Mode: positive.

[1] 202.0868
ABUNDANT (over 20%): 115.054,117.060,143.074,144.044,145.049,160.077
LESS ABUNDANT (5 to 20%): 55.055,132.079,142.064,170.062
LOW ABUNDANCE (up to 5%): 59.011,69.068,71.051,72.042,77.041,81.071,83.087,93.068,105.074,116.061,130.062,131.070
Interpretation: Best ion formula, uncertain: C12H12NO2+. This scan alone may not settle the call. Much of the strong signal is not assigned to this ion. RT 34 s.

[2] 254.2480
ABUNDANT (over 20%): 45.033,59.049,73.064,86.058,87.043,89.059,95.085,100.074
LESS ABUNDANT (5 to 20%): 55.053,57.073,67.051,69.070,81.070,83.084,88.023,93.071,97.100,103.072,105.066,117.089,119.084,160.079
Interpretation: Best ion formula, uncertain: C16H32NO+. This scan alone may not settle the call. Estimated probability 0.79. RT 34 s.
Peak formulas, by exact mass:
- 45.033 = C2H5O+
- 55.053 = C4H7+
- 59.049 = C3H7O+
- 69.070 = C5H9+
- 73.064 = C4H9O+
- 81.070 = C6H9+
- 93.071 = C7H9+
- 95.085 = C7H11+
- 97.100 = C7H13+
- 119.084 = C9H11+

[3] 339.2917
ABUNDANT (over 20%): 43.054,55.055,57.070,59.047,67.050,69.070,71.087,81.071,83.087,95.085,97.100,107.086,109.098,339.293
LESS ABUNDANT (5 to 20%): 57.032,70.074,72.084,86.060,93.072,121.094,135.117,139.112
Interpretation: Best ion formula, uncertain: C21H39O3+. This scan alone may not settle the call. RT 34 s.

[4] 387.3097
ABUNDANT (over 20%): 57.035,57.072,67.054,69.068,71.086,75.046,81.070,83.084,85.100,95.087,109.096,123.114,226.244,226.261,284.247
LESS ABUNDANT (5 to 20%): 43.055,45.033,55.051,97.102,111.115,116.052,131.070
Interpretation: Best ion formula, uncertain: C22H43O5+. This spectrum alone may not be enough to confirm it. Estimated probability 0.67. RT 34 s.
Peak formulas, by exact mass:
- 43.055 = C3H7+
- 45.033 = C2H5O+
- 57.035 = C3H5O+
- 67.054 = C5H7+
- 69.068 = C5H9+
- 71.086 = C5H11+
- 81.070 = C6H9+
- 85.100 = C6H13+
- 95.087 = C7H11+
- 97.102 = C7H13+
- 131.070 = C6H11O3+

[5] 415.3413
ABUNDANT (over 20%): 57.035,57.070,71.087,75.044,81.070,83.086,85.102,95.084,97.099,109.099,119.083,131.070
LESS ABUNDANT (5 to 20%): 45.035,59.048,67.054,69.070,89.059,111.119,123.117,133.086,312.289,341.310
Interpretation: C24H47O5+; most likely C24H46O5 as [M+H]+. No structure assigned. Likely class: Glycerolipids. Estimated probability 0.80. RT 34 s.
Peak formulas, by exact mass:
- 57.035 = C3H5O+
- 57.070 = C4H9+
- 59.048 = C3H7O+
- 67.054 = C5H7+
- 69.070 = C5H9+
- 71.087 = C5H11+
- 75.044 = C3H7O2+
- 81.070 = C6H9+
- 83.086 = C6H11+
- 85.102 = C6H13+
- 123.117 = C9H15+
- 131.070 = C6H11O3+
Possible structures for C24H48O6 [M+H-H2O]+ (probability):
- 3-(2,3-Dihydroxypropoxy)-2-hydroxypropyl stearate, CCCCCCCCCCCCCCCCCC(=O)OCC(O)COCC(O)CO (11%)
- [2-(2,3-dihydroxypropoxy)-3-hydroxypropyl] octadecanoate, CCCCCCCCCCCCCCCCCC(=O)OCC(CO)OCC(O)CO (3%)
- none of these (86%)

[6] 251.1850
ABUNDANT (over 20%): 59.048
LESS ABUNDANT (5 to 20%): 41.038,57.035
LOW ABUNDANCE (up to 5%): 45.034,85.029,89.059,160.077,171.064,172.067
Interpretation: Best ion formula, uncertain: C12H27O5+. Estimated probability 0.74. RT 34 s.
Peak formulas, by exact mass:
- 41.038 = C3H5+
- 57.035 = C3H5O+
- 59.048 = C3H7O+
Possible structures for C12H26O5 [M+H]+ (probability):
- Tetrapropylene glycol, CC(O)COC(C)COC(C)COC(C)CO (39%)
- CC(O)COC(C)COCC(C)OCC(C)O (4%)
- CCC(O)OC(C)COCC(C)OC(O)CC (3%)
- none of these (54%)

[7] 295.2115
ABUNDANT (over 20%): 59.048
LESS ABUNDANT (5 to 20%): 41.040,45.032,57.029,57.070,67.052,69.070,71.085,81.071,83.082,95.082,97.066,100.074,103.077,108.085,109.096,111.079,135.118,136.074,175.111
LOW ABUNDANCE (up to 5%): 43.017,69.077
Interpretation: Best ion formula, uncertain: C14H31O6+. Estimated probability 0.85. RT 34 s.
Peak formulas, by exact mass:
- 41.040 = C3H5+
- 45.032 = C2H5O+
- 57.070 = C4H9+
- 59.048 = C3H7O+
- 69.070 = C5H9+
- 71.085 = C5H11+
- 81.071 = C6H9+
- 97.066 = C6H9O+
- 111.079 = C7H11O+

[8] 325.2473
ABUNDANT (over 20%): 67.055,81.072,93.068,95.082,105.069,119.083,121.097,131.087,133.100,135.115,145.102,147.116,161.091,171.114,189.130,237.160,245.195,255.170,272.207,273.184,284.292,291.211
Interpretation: By mass alone: 161.091 C6H13N2O3+, 67.055 C5H7+. No formula scored well. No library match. RT 34 s.

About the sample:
Sample origin: Homo sapiens
Acquired on: ABI Sciex 6600 TripleTOF
Genotype: circLARP2 knockout
Strain: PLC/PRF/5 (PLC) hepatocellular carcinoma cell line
Material: Cultured cells
Run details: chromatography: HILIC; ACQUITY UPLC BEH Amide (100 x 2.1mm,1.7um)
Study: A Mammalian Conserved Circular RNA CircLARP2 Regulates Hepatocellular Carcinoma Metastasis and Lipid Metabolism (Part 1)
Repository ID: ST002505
